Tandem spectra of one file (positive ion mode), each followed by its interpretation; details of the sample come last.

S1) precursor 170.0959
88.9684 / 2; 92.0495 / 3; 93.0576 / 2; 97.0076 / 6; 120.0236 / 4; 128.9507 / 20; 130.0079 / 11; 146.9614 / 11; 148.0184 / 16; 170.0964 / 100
Ion formula probably C12H12N+. tR 4.3 min.

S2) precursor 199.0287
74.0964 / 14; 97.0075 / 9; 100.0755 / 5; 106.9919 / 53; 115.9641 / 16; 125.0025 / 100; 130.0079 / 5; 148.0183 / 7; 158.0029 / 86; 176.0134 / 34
No confident match or formula. tR 4.4 min.

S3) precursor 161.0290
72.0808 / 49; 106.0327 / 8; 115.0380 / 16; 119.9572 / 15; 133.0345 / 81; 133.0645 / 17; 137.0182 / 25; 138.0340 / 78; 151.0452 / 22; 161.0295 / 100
Probably not a sample metabolite as such: magnesium adduct ion, MgC4H9O5+. tR 4.3 min.

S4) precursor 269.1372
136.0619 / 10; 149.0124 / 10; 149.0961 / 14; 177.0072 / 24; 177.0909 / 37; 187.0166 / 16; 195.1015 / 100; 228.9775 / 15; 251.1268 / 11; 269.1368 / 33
Ion C14H21O5+, likely [M+H]+ of C14H20O5; structure open. This scan alone may not settle the call. tR 4.4 min.
Peak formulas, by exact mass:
  269.1368 precursor
  251.1268 C14H19O4+
  195.1015 C11H15O3+
  177.0909 C11H13O2+
  149.0961 C10H13O+

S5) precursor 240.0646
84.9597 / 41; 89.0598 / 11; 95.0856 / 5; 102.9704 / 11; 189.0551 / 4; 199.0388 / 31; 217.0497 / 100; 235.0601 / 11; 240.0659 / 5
Probably not a sample metabolite as such: calcium adduct ion, CaC8H14N3O3+. tR 4.4 min.

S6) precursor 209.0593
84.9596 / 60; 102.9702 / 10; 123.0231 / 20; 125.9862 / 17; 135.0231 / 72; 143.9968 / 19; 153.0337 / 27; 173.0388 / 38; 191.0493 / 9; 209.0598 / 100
Neutral losses: H2O to 191.0493, 2 H2O to 173.0388. tR 4.4 min.

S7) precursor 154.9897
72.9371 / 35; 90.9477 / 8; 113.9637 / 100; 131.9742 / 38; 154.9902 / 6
Likely inorganic or metal-containing ion. tR 4.3 min.

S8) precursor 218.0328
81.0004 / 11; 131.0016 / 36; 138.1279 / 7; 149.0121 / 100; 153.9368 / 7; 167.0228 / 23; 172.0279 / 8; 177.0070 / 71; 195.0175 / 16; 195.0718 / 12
Likely metal adduct ion. tR 4.4 min.

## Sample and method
Species: Nasua nasua
Instrument: Q Exactive
Preparation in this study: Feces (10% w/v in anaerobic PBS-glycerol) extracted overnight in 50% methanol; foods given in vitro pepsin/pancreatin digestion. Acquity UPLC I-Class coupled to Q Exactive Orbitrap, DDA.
Extract: 50% methanol
Material: feces
Method: LC-MS/MS, Q Exactive, DDA
Project: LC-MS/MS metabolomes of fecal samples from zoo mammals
